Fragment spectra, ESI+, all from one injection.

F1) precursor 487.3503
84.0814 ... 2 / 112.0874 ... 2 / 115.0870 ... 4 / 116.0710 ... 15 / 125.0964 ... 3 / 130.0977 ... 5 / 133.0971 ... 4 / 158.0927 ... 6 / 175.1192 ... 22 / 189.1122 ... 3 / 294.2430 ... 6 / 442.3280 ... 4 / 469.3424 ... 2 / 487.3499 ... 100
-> Candidate ion formulas, none certain: C24H47N4O6+ (96% of fragment height). If right, neutral C24H46N4O6, [M+H]+. Assuming C24H47N4O6+: assigned ions: 442.3280 C23H44N3O5+, 294.2430 C18H32NO2+, 189.1122 C9H17O4+, 175.1192 C6H15N4O2+, 158.0927 C6H12N3O2+, 133.0971 C5H13N2O2+, 130.0977 C5H12N3O+, 125.0964 C8H13O+, 116.0710 C5H10NO2+, 115.0870 C5H11N2O+, 112.0874 C5H10N3+, 84.0814 C5H10N+. Precursor loses CH3NO to 442.3280. Eluted at 5.1 min.

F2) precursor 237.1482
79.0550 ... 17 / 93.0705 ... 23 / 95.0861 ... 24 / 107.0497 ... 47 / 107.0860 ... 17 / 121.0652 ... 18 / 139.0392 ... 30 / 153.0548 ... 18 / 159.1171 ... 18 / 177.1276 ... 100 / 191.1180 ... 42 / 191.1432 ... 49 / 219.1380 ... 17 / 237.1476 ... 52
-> Precursor loses H2O to 219.1380, CH2O2 to 191.1432, C2H4O2 to 177.1276. Small ions: 159.1171 C12H15+, 121.0652 C8H9O+, 107.0860 C8H11+, 107.0497 C7H7O+, 95.0861 C7H11+, 93.0705 C7H9+, 79.0550 C6H7+. Eluted at 5.0 min.

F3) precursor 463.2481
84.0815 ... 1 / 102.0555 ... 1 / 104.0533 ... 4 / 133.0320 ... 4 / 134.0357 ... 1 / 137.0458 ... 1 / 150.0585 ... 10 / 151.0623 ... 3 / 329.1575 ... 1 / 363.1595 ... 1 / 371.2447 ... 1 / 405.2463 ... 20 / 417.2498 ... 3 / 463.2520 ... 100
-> Ion C20H40NaO10+, likely [M+Na]+ of C20H40O10; structure open. Eluted at 4.9 min.

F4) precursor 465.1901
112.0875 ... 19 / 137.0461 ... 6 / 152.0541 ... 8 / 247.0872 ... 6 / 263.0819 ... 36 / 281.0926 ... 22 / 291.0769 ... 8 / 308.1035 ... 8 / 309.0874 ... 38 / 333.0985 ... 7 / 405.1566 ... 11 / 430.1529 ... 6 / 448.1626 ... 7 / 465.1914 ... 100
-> Candidate ion formulas, none certain: C21H30N4O6P+ (100% of fragment height). Precursor loses NH3 to 448.1626, H2O + NH3 to 430.1529. Eluted at 5.1 min.

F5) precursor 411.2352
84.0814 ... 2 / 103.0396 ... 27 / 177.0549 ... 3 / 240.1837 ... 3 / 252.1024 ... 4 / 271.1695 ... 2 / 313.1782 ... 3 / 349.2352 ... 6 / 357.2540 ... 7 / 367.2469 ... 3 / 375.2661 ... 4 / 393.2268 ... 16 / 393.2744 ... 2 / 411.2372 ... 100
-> Candidate ion formulas, none certain: C20H36NaO7+ (61% of fragment height). If right, neutral C20H36O7, [M+Na]+. Assuming C20H36NaO7+: fragment formulas: 393.2268 C20H34NaO6+, 367.2469 C19H36NaO5+, 349.2352 C19H34NaO4+, 271.1695 C18H23O2+, 177.0549 C10H9O3+, 103.0396 C4H7O3+. Precursor loses CO2 to 367.2469. Eluted at 5.2 min.

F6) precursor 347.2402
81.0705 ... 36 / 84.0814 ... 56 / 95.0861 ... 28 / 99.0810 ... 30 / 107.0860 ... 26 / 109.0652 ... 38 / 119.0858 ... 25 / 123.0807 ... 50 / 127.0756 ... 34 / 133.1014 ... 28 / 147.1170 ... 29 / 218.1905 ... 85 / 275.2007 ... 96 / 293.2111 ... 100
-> Small ions: 147.1170 C11H15+, 133.1014 C10H13+, 119.0858 C9H11+, 109.0652 C7H9O+, 107.0860 C8H11+, 99.0810 C6H11O+, 95.0861 C7H11+, 84.0814 C5H10N+, 81.0705 C6H9+. Eluted at 5.1 min.

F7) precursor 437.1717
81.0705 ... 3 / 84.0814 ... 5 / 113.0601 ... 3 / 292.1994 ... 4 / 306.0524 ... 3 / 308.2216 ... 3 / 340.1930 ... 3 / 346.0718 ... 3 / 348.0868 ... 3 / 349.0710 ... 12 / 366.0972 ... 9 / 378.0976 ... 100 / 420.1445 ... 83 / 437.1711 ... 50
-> Candidate ion formulas, none certain: C19H30N2NaO6S+ (91% of fragment height); C16H29N4O8S+ (88% of fragment height). Precursor loses NH3 to 420.1445, C3H9N to 378.0976. Eluted at 4.9 min.

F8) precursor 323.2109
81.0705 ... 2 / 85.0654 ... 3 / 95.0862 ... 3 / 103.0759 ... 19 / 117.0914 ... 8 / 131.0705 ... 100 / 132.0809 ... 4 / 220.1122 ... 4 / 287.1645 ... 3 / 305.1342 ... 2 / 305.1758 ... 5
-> Small ions: 117.0914 C6H13O2+, 103.0759 C5H11O2+. Eluted at 4.8 min.

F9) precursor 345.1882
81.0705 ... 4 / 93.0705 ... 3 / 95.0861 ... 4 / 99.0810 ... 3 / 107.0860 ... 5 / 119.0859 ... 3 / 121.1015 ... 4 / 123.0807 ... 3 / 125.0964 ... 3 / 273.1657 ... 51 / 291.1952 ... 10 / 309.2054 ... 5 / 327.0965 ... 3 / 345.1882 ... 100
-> Tentative composition C15H30NaO7+. Another ion of the same compound would help confirm this. Eluted at 4.9 min.

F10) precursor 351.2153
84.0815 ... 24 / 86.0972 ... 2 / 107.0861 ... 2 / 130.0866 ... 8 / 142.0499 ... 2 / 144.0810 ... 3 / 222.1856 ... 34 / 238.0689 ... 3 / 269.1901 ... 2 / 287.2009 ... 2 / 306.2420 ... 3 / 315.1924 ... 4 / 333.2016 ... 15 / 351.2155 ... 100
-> Small ions: 144.0810 C10H10N+, 130.0866 C6H12NO2+, 86.0972 C5H12N+, 84.0815 C5H10N+. Eluted at 5.2 min.

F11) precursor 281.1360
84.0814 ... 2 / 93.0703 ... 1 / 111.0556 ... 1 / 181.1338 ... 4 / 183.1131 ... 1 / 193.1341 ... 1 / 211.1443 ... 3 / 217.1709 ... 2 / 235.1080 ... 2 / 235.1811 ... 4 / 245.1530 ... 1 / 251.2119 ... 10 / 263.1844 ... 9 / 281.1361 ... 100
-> Small ions: 111.0556 C5H7N2O+, 93.0703 C7H9+, 84.0814 C5H10N+. Eluted at 4.9 min.

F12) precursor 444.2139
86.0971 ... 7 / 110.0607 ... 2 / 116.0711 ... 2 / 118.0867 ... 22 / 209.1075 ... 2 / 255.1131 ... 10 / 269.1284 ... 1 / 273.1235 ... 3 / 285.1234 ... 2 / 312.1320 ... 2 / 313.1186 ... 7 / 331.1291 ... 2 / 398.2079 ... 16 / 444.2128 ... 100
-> [M+H]+ of C23H29N3O6; a weak lead is CC(C)CC(NC(Cc1cncn1C(Cc1ccccc1)C1=COCO1)C(=O)O)C(=O)O or something close to it. Eluted at 4.9 min.
Ranked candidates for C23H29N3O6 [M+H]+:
0.50 CC(C)CC(NC(Cc1cncn1C(Cc1ccccc1)C1=COCO1)C(=O)O)C(=O)O
0.50 none of these
Peak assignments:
86.0971: C5H12N+
110.0607: C6H8NO+
116.0711: C5H10NO2+
118.0867: C5H12NO2+
209.1075: C14H13N2+
255.1131: C15H15N2O2+
269.1284: C16H17N2O2+
273.1235: C15H17N2O3+
285.1234: C16H17N2O3+
313.1186: C17H17N2O4+
331.1291: C17H19N2O5+
398.2079: C22H28N3O4+
444.2128: C23H30N3O6+ (precursor)

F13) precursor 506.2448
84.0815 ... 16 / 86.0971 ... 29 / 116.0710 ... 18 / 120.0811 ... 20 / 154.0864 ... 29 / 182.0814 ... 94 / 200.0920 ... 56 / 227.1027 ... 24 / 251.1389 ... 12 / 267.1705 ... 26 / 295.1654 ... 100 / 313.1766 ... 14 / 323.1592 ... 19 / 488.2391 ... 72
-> Small ions: 120.0811 C8H10N+, 116.0710 C5H10NO2+, 86.0971 C5H12N+, 84.0815 C5H10N+. Eluted at 4.8 min.

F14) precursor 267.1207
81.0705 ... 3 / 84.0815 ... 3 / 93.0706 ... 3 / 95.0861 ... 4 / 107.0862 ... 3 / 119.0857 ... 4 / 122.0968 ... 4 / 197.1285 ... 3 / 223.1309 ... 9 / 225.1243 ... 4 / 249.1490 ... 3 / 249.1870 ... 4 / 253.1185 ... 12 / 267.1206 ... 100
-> Precursor loses CO2 to 223.1309. Small ions: 122.0968 C8H12N+, 107.0862 C8H11+, 95.0861 C7H11+, 93.0706 C7H9+, 84.0815 C5H10N+, 81.0705 C6H9+. Eluted at 5.2 min.

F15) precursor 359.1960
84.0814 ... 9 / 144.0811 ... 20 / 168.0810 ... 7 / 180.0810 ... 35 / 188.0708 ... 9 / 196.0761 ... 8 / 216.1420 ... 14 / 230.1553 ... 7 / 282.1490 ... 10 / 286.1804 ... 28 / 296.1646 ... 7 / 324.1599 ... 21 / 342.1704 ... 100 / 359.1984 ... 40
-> Ion C20H27N2O4+, likely [M+H]+ of C20H26N2O4; structure open. Eluted at 5.1 min.
Ranked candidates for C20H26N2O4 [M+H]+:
0.17 O=C(O)CCCCCCCC1NC(C(=O)O)Cc2c1[nH]c1ccccc21 (in silico)
0.83 none of these
Peak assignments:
84.0814: C5H10N+
144.0811: C10H10N+
168.0810: C12H10N+
180.0810: C13H10N+
188.0708: C11H10NO2+
196.0761: C13H10NO+
230.1553: C15H20NO+
282.1490: C18H20NO2+
286.1804: C18H24NO2+
296.1646: C19H22NO2+
324.1599: C20H22NO3+
342.1704: C20H24NO4+
359.1984: C20H27N2O4+ (precursor)

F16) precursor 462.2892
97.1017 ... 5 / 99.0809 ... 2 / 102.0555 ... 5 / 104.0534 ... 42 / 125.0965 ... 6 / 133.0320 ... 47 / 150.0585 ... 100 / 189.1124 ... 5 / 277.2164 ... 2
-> Tentative composition C23H44NO6S+. Eluted at 5.0 min.
Peak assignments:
97.1017: C7H13+
102.0555: C4H8NO2+
104.0534: C4H10NS+
125.0965: C8H13O+
133.0320: C5H9O2S+
150.0585: C5H12NO2S+
189.1124: C9H17O4+

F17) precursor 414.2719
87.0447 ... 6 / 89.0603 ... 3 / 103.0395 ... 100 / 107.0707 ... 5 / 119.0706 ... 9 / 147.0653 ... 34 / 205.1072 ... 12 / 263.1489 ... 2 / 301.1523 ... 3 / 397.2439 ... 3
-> Tentative composition C18H40NO9+. Eluted at 4.8 min.
Peak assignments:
87.0447: C4H7O2+
103.0395: C4H7O3+
107.0707: C4H11O3+
119.0706: C5H11O3+
147.0653: C6H11O4+
205.1072: C9H17O5+

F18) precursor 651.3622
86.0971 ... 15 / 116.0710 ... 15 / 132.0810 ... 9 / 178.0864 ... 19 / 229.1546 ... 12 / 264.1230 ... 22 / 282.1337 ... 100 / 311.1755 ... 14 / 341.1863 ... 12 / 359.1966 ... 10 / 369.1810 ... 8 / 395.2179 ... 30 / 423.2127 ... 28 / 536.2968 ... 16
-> Ion C32H51N4O10+, likely [M+H]+ of C32H50N4O10; structure open. A better scan would help confirm this. Eluted at 4.9 min.
Peak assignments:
86.0971: C5H12N+
116.0710: C5H10NO2+
132.0810: C9H10N+
178.0864: C10H12NO2+
229.1546: C11H21N2O3+
264.1230: C14H18NO4+
282.1337: C14H20NO5+
311.1755: C19H23N2O2+
341.1863: C20H25N2O3+
359.1966: C20H27N2O4+
369.1810: C21H25N2O4+
395.2179: C20H31N2O6+
423.2127: C21H31N2O7+
536.2968: C27H42N3O8+

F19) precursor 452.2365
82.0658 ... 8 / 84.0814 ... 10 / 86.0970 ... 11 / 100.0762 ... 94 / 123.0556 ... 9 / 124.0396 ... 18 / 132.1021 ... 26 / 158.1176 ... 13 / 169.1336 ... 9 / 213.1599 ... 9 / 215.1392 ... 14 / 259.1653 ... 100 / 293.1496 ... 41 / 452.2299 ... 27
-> Tentative composition C22H34N3O7+. Eluted at 4.9 min.
Peak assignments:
82.0658: C5H8N+
84.0814: C5H10N+
86.0970: C5H12N+
100.0762: C5H10NO+
123.0556: C6H7N2O+
124.0396: C6H6NO2+
132.1021: C6H14NO2+
158.1176: C8H16NO2+
169.1336: C9H17N2O+
213.1599: C11H21N2O2+
215.1392: C10H19N2O3+
259.1653: C12H23N2O4+
293.1496: C15H21N2O4+

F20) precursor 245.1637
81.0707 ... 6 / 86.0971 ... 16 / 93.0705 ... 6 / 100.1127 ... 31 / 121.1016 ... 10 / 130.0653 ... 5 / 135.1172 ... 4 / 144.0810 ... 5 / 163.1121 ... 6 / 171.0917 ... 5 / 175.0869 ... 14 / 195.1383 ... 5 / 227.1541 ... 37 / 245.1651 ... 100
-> Ion C15H21N2O+, likely [M+H]+ of C15H20N2O; structure open. Eluted at 4.9 min.
Ranked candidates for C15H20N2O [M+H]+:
0.24 1-(1H-indol-3-yl)-2-(3-methylbutylamino)ethanone, CC(C)CCNCC(=O)c1c[nH]c2ccccc12
0.09 1-(1H-indol-3-yl)-2-(pentylamino)ethanone, CCCCCNCC(=O)c1c[nH]c2ccccc12
0.03 CCC(C)CNCC(=O)c1c[nH]c2ccccc12 (in silico)
0.64 none of these
Peak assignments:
81.0707: C6H9+
86.0971: C5H12N+
93.0705: C7H9+
100.1127: C6H14N+
121.1016: C9H13+
130.0653: C9H8N+
135.1172: C10H15+
144.0810: C10H10N+
163.1121: C11H15O+
171.0917: C11H11N2+
175.0869: C10H11N2O+
227.1541: C15H19N2+
245.1651: C15H21N2O+ (precursor)

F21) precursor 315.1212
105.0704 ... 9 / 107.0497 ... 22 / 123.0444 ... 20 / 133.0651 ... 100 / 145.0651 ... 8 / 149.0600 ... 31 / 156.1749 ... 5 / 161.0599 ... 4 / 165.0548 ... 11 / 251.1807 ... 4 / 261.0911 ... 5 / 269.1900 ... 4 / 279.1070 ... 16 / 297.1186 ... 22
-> [M+H]+ of C18H18O5; a weak lead is 6-Hydroxyenterolactone, O=C1OCC(Cc2cccc(O)c2)C1Cc1cc(O)ccc1O or something close to it. Eluted at 5.2 min.
Ranked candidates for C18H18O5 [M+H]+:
0.26 5-Hydroxyenterolactone, O=C1OCC(Cc2cccc(O)c2)C1Cc1cc(O)cc(O)c1
0.10 4'-Hydroxyenterolactone, O=C1OCC(Cc2ccc(O)c(O)c2)C1Cc1cccc(O)c1
0.08 4-Hydroxyenterolactone, O=C1OCC(Cc2cccc(O)c2)C1Cc1ccc(O)c(O)c1
0.04 6'-Hydroxyenterolactone, O=C1OCC(Cc2cc(O)ccc2O)C1Cc1cccc(O)c1
0.04 6-Hydroxyenterolactone, O=C1OCC(Cc2cccc(O)c2)C1Cc1cc(O)ccc1O
0.48 none of these
Peak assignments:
105.0704: C8H9+
107.0497: C7H7O+
123.0444: C7H7O2+
133.0651: C9H9O+
145.0651: C10H9O+
149.0600: C9H9O2+
165.0548: C9H9O3+
261.0911: C18H13O2+

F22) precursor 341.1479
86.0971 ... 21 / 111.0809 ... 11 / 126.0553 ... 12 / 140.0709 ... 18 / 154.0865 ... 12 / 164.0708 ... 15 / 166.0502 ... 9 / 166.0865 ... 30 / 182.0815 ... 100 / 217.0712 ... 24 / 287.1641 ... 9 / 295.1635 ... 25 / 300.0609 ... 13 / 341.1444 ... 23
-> Ion C17H22N2NaO4+, likely [M+Na]+ of C17H22N2O4; structure open. Another ion of the same compound would help confirm this. Eluted at 5.0 min.
Peak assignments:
86.0971: C5H12N+
111.0809: C7H11O+
126.0553: C6H8NO2+
140.0709: C7H10NO2+
154.0865: C8H12NO2+
164.0708: C9H10NO2+
166.0502: C8H8NO3+
166.0865: C9H12NO2+
182.0815: C9H12NO3+
217.0712: C10H12NNaO3+•
341.1444: C17H22N2NaO4+ (precursor)

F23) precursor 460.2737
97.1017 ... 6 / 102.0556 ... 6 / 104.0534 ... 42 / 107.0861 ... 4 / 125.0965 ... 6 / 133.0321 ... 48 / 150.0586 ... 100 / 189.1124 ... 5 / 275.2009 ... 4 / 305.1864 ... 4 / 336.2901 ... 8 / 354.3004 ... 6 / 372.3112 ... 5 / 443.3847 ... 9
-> Tentative composition C23H42NO6S+. A better scan would help confirm this. Eluted at 4.7 min.
Peak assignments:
97.1017: C7H13+
102.0556: C4H8NO2+
104.0534: C4H10NS+
125.0965: C8H13O+
133.0321: C5H9O2S+
150.0586: C5H12NO2S+
189.1124: C9H17O4+
336.2901: C21H38NO2+
354.3004: C21H40NO3+
372.3112: C21H42NO4+

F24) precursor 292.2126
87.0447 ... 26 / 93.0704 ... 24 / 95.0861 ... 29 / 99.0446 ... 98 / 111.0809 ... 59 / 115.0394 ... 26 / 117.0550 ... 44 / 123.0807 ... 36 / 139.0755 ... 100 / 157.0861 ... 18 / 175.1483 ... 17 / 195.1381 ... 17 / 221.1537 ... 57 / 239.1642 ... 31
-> Tentatively the lipid FA 14:1;O3 (C14H26O5, [M+NH4]+). Eluted at 4.7 min.
Peak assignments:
87.0447: C4H7O2+
93.0704: C7H9+
95.0861: C7H11+
99.0446: C5H7O2+
111.0809: C7H11O+
115.0394: C5H7O3+
117.0550: C5H9O3+
123.0807: C8H11O+
139.0755: C8H11O2+
157.0861: C8H13O3+
175.1483: C13H19+
195.1381: C12H19O2+
221.1537: C14H21O2+
239.1642: C14H23O3+

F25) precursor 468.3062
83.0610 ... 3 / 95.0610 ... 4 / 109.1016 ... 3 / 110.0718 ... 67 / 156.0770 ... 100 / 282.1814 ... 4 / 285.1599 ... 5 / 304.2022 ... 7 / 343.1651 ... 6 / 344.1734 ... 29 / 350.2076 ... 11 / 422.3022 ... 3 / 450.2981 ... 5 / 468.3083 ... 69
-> Ion C24H42N3O6+, likely [M+H]+ of C24H41N3O6; structure open. A better scan would help confirm this. Eluted at 5.1 min.
Peak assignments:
95.0610: C5H7N2+
110.0718: C5H8N3+
156.0770: C6H10N3O2+
282.1814: C14H24N3O3+
304.2022: C17H26N3O2+
350.2076: C18H28N3O4+
450.2981: C24H40N3O5+
468.3083: C24H42N3O6+ (precursor)

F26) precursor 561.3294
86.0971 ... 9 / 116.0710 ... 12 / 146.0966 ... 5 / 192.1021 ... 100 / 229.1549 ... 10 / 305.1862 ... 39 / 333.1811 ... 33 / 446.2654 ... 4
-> Tentative composition C29H45N4O7+. Eluted at 5.2 min.
Peak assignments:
86.0971: C5H12N+
116.0710: C5H10NO2+
146.0966: C10H12N+
192.1021: C11H14NO2+
229.1549: C11H21N2O3+
305.1862: C17H25N2O3+
333.1811: C18H25N2O4+
446.2654: C24H36N3O5+

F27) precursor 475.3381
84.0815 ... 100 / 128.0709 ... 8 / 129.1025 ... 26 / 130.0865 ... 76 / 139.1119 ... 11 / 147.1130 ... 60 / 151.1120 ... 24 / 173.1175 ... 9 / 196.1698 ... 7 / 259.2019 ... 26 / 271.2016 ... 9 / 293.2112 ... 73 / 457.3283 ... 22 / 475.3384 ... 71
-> Tentative composition C24H47N2O7+. Eluted at 5.0 min.
Peak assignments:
84.0815: C5H10N+
128.0709: C6H10NO2+
129.1025: C6H13N2O+
130.0865: C6H12NO2+
139.1119: C9H15O+
147.1130: C6H15N2O2+
151.1120: C10H15O+
173.1175: C9H17O3+
196.1698: C12H22NO+
259.2019: C13H27N2O3+
271.2016: C14H27N2O3+
457.3283: C24H45N2O6+
475.3384: C24H47N2O7+ (precursor)

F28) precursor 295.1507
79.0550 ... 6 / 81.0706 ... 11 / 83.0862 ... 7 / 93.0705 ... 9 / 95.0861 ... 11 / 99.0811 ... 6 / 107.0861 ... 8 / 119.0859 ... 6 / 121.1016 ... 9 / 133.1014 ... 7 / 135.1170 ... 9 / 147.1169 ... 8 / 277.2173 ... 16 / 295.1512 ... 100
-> Small ions: 135.1170 C10H15+, 133.1014 C10H13+, 121.1016 C9H13+, 119.0859 C9H11+, 107.0861 C8H11+, 99.0811 C6H11O+, 95.0861 C7H11+, 93.0705 C7H9+, 83.0862 C6H11+, 81.0706 C6H9+, 79.0550 C6H7+. Eluted at 5.0 min.

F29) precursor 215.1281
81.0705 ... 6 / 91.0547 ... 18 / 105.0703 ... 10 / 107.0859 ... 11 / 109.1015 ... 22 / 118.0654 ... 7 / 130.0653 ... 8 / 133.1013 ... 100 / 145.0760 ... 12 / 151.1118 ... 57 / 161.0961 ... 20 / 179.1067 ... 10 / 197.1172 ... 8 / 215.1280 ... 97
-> Tentatively the lipid FA 11:2;O2 (C11H18O4, [M+H]+). Eluted at 5.0 min.
Peak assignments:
81.0705: C6H9+
91.0547: C7H7+
105.0703: C8H9+
107.0859: C8H11+
109.1015: C8H13+
133.1013: C10H13+
151.1118: C10H15O+
161.0961: C11H13O+
179.1067: C11H15O2+
197.1172: C11H17O3+
215.1280: C11H19O4+ (precursor)

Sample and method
Organism: Mus musculus
Instrument: Q Exactive
Study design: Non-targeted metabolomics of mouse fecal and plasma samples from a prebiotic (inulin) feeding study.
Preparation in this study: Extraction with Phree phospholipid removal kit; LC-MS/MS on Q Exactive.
Treatment: inulin prebiotic
Material: feces
Extract: Phree phospholipid removal kit
Title: Plasma and Fecal Samples
